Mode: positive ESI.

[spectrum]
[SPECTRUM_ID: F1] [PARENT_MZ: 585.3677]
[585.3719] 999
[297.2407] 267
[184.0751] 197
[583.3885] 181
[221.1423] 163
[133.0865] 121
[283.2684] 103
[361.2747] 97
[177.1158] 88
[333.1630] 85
No annotation. Observed at 502 s.

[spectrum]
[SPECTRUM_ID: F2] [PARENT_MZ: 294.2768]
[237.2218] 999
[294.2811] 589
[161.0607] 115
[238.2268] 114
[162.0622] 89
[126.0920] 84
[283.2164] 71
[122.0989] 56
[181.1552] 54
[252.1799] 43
Best ion formula, uncertain: C19H36NO+. This scan alone may not settle the call. Observed at 546 s.
Assigned peaks: m/z 126.0920 C7H12NO+ | m/z 237.2218 C16H29O+ (loss of C3H7N) | m/z 294.2811 C19H36NO+ (precursor)

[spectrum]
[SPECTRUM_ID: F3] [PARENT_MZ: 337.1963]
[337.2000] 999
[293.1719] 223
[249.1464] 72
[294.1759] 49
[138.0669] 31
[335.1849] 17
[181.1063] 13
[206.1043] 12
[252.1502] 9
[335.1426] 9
[M+H]+ of C15H24N6O3, probably C1CN(c2nc(N3CCOCC3)nc(N3CCOCC3)n2)CCO1. Likely class: Triazines. Observed at 264 s.
Structure candidates for C15H24N6O3 [M+H]+, most likely first: C1CN(c2nc(N3CCOCC3)nc(N3CCOCC3)n2)CCO1 0.72 | 4-(3,5-dimorpholin-4-yl-1,2,4-triazin-6-yl)morpholine, C1CN(c2nnc(N3CCOCC3)c(N3CCOCC3)n2)CCO1 0.04 | other 0.24
Assigned peaks: m/z 138.0669 C6H8N3O+ | m/z 206.1043 C9H12N5O+ | m/z 249.1464 C11H17N6O+ (loss of C4H8O2) | m/z 293.1719 C13H21N6O2+ (loss of C2H4O) | m/z 337.2000 C15H25N6O3+ (precursor)

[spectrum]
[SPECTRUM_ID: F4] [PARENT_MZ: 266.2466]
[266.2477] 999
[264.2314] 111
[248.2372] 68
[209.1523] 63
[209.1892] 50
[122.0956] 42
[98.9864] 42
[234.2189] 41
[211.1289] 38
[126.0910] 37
Best ion formula, uncertain: C17H32NO+. This scan alone may not settle the call. Observed at 440 s.

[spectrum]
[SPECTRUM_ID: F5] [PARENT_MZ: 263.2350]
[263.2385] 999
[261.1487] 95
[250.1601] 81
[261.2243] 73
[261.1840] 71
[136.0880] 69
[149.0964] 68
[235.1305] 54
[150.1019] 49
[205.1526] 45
Best ion formula, uncertain: C18H31O+. This scan alone may not settle the call. Observed at 385 s.

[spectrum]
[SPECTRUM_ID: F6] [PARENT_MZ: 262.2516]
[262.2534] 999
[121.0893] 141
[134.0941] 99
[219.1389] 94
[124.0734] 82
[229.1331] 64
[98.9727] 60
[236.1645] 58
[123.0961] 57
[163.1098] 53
Best ion formula, uncertain: C18H32N+. This scan alone may not settle the call. Observed at 415 s.

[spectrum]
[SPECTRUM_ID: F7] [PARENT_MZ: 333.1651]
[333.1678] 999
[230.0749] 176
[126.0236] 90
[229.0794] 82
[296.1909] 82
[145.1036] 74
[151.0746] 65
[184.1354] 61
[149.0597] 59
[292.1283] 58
Best ion formula, uncertain: C17H26NaO5+. Another ion of the same compound would help confirm this. Observed at 335 s.

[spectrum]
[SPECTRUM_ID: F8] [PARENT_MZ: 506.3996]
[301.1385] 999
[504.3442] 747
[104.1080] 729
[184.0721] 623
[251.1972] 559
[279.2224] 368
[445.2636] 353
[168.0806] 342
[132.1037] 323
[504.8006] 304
By mass alone: 104.1080 C5H14NO+. Possible markers: 104.1080 (choline). Observed at 467 s.

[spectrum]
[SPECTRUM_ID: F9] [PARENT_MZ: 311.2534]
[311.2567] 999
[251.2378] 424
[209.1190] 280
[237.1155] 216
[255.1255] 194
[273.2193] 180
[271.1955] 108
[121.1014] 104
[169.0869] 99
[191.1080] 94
By mass alone: 121.1014 C9H13+. Observed at 552 s.

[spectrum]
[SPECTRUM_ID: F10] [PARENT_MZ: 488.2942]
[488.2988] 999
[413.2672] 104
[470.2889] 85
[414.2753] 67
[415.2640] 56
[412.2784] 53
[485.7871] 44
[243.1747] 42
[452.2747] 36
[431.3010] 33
[M+Na]+ of C26H43NO6; probably glycocholic acid, CC(CCC(=O)NCC(=O)O)C1CCC2C3C(O)CC4CC(O)CCC4(C)C3CC(O)C12C or a near isomer. Likely class: Steroids and steroid derivatives. This scan alone may not settle the call. Observed at 338 s.
Structure candidates for C26H43NO6 [M+Na]+, most likely first: glycocholic acid, CC(CCC(=O)NCC(=O)O)C1CCC2C3C(O)CC4CC(O)CCC4(C)C3CC(O)C12C 0.14 | CC(CCC(=O)NCC(=O)O)C1CCC2C3(O)CCC4CC(O)CCC4(C)C3CC(O)C12C 0.13 | CC(CCC(=O)NCC(=O)O)C1CCC2C3CC(O)C4CC(O)CCC4(C)C3CC(O)C12C 0.05 | glycohyocholic acid, CC(CCC(=O)NCC(=O)O)C1CCC2C3C(O)C(O)C4CC(O)CCC4(C)C3CCC12C 0.05 | other 0.63
Assigned peaks: m/z 243.1747 C17H23O+ | m/z 413.2672 C24H38NaO4+ (loss of C2H5NO2) | m/z 470.2889 C26H41NNaO5+ (loss of H2O)

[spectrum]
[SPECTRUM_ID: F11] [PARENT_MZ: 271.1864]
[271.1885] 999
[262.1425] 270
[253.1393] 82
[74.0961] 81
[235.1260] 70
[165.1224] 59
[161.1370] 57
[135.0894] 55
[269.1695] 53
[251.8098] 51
By mass alone: 165.1224 C6H17N2O3+, 74.0961 C4H12N+. Observed at 338 s.

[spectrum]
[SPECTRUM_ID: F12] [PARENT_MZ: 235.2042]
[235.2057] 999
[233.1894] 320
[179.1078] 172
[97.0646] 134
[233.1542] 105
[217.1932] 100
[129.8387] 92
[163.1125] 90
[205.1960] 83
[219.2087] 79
Best ion formula, uncertain: C16H27O+. This scan alone may not settle the call. Observed at 505 s.

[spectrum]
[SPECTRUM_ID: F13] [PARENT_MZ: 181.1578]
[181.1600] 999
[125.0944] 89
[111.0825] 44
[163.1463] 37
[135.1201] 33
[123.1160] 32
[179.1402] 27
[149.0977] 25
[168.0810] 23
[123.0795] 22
Best ion formula, uncertain: C12H21O+. Observed at 426 s.

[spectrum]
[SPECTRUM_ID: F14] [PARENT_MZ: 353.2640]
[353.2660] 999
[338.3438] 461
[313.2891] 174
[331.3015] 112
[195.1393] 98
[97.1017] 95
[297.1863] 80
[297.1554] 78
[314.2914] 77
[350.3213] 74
By mass alone: 97.1017 C7H13+. Observed at 549 s.

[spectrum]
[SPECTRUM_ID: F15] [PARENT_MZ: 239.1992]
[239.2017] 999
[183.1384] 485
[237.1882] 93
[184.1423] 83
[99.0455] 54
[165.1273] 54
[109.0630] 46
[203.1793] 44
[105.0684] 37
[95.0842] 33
Ion formula C15H27O2+; adduct and structure open. This scan alone may not settle the call. Observed at 502 s.
Assigned peaks: m/z 99.0455 C5H7O2+ | m/z 165.1273 C11H17O+ (loss of C4H10O) | m/z 183.1384 C11H19O2+ (loss of C4H8) | m/z 203.1793 C15H23+ (loss of 2 H2O) | m/z 239.2017 C15H27O2+ (precursor)

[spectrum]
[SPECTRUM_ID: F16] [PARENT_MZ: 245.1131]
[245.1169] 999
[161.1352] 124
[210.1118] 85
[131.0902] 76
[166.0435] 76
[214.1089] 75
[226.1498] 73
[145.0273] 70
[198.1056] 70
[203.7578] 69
Best ion formula, uncertain: C13H18NaO3+. This scan alone may not settle the call. Observed at 343 s.

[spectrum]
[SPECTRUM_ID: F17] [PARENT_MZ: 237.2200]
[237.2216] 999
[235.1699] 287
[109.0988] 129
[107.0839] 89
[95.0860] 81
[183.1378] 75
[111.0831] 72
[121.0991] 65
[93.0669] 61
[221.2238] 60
Ion formula C16H29O+; adduct and structure open. This scan alone may not settle the call. Observed at 570 s.

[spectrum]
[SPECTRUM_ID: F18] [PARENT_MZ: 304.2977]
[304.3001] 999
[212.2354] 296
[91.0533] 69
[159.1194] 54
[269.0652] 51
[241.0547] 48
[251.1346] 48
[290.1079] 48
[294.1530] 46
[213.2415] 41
Best ion formula, uncertain: C21H38N+. Observed at 442 s.

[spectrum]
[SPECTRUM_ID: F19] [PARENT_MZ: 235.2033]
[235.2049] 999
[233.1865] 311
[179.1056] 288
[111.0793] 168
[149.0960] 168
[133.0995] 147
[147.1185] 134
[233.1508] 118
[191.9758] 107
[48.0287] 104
Best ion formula, uncertain: C16H27O+. This scan alone may not settle the call. Observed at 507 s.

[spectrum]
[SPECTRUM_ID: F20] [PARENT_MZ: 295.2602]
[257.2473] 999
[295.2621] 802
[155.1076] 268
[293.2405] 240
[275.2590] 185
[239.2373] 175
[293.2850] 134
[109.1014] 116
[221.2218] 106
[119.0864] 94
Best ion formula, uncertain: C19H35O2+. This scan alone may not settle the call. Observed at 580 s.
Assigned peaks: m/z 109.1014 C8H13+ | m/z 119.0864 C9H11+ | m/z 155.1076 C9H15O2+ | m/z 239.2373 C16H31O+ (loss of C3H4O) | m/z 257.2473 C16H33O2+ (loss of C3H2) | m/z 295.2621 C19H35O2+ (precursor)

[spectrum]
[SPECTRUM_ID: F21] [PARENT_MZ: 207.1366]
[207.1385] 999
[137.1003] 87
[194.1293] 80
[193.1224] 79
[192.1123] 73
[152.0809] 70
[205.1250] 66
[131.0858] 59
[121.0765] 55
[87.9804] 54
Ion formula C13H19O2+; adduct and structure open. This scan alone may not settle the call. Observed at 403 s.

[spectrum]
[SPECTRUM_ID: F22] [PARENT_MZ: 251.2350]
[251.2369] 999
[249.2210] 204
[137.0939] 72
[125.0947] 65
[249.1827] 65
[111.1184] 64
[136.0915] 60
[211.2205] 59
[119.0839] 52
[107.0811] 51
Best ion formula, uncertain: C17H31O+. This scan alone may not settle the call. Observed at 587 s.

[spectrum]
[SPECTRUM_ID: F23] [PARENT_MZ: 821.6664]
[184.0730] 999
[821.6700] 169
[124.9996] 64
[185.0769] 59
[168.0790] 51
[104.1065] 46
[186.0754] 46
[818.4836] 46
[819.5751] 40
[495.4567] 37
Best ion formula, uncertain: C45H94N2O8P+. Observed at 585 s.
Assigned peaks: m/z 104.1065 C5H14NO+ | m/z 168.0790 C5H15NO3P+ | m/z 184.0730 C5H15NO4P+ | m/z 821.6700 C45H94N2O8P+ (precursor)

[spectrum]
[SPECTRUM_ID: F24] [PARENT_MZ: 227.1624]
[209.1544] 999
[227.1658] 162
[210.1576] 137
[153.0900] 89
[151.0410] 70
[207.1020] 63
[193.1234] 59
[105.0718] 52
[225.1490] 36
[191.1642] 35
Ion C13H23O3+, likely [M+H]+ of C13H22O3; structure open. This scan alone may not settle the call. Observed at 317 s.
Assigned peaks: m/z 153.0900 C9H13O2+ (loss of C4H10O) | m/z 193.1234 C12H17O2+ (loss of CH6O) | m/z 209.1544 C13H21O2+ (loss of H2O) | m/z 227.1658 C13H23O3+ (precursor)

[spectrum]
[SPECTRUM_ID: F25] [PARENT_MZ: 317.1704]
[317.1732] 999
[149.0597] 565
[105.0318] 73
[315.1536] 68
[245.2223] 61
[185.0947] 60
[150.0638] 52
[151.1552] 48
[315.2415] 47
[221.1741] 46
Best ion formula, uncertain: C17H26NaO4+. Observed at 398 s.
Assigned peaks: m/z 105.0318 C5H6NaO+ | m/z 149.0597 C9H9O2+ | m/z 185.0947 C11H14NaO+ | m/z 317.1732 C17H26NaO4+ (precursor)

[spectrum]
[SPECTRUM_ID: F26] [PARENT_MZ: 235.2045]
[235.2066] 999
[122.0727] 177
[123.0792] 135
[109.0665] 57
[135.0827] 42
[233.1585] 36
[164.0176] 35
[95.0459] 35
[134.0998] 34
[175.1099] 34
Best ion formula, uncertain: C16H27O+. This scan alone may not settle the call. Observed at 358 s.

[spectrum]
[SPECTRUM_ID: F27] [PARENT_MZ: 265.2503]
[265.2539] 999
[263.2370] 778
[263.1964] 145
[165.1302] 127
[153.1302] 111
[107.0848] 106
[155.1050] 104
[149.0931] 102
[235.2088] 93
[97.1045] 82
Best ion formula, uncertain: C18H33O+. This scan alone may not settle the call. Observed at 569 s.

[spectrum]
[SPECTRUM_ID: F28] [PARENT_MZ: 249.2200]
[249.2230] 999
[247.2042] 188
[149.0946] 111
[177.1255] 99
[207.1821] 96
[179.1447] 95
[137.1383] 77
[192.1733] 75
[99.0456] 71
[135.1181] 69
Ion formula C17H29O+; adduct and structure open. This scan alone may not settle the call. Observed at 529 s.

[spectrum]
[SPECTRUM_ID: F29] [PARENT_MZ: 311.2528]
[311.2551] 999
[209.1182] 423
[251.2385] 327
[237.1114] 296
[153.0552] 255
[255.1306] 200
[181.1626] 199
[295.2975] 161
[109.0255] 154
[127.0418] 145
No annotation. Observed at 566 s.

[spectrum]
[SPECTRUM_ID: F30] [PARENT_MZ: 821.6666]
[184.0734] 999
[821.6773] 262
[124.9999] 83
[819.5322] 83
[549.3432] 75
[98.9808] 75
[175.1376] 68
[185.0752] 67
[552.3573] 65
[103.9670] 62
Best ion formula, uncertain: C45H94N2O8P+. This scan alone may not settle the call. Observed at 605 s.
Assigned peaks: m/z 124.9999 C2H6O4P+ | m/z 184.0734 C5H15NO4P+ | m/z 821.6773 C45H94N2O8P+ (precursor)

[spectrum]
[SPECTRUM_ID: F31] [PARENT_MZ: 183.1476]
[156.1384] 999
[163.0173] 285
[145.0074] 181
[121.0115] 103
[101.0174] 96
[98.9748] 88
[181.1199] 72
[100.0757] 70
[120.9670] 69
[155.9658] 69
Ion formula C10H19N2O+; adduct and structure open. This scan alone may not settle the call. Observed at 254 s.
Assigned peaks: m/z 100.0757 C5H10NO+ (loss of C5H9N) | m/z 156.1384 C9H18NO+ (loss of HCN)

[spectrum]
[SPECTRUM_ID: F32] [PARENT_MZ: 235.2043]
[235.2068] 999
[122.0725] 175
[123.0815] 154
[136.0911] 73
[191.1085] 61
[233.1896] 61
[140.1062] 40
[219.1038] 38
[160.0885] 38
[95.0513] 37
Best ion formula, uncertain: C16H27O+. This scan alone may not settle the call. Observed at 356 s.

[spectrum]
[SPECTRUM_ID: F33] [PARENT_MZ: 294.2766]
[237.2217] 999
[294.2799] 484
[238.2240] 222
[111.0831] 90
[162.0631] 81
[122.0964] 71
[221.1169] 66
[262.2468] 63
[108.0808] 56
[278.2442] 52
Best ion formula, uncertain: C19H36NO+. This scan alone may not settle the call. Observed at 545 s.
Assigned peaks: m/z 108.0808 C7H10N+ | m/z 122.0964 C8H12N+ | m/z 237.2217 C16H29O+ (loss of C3H7N) | m/z 294.2799 C19H36NO+ (precursor)

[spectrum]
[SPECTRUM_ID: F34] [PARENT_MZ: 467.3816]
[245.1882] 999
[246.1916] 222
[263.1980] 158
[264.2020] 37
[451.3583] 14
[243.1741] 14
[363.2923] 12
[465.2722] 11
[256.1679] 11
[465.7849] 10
Best ion formula, uncertain: C30H52NaO2+. Observed at 505 s.
Assigned peaks: m/z 245.1882 C15H26NaO+ | m/z 263.1980 C15H28NaO2+

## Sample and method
Sample origin: Tunicata
Acquired on: Bruker Maxis qTOF
Preparation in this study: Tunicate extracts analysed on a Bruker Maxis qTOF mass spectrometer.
This injection: material: tunicate extract; setting: South Africa marine collection; method: Bruker Maxis qTOF
Title: South African Tunicate Collection
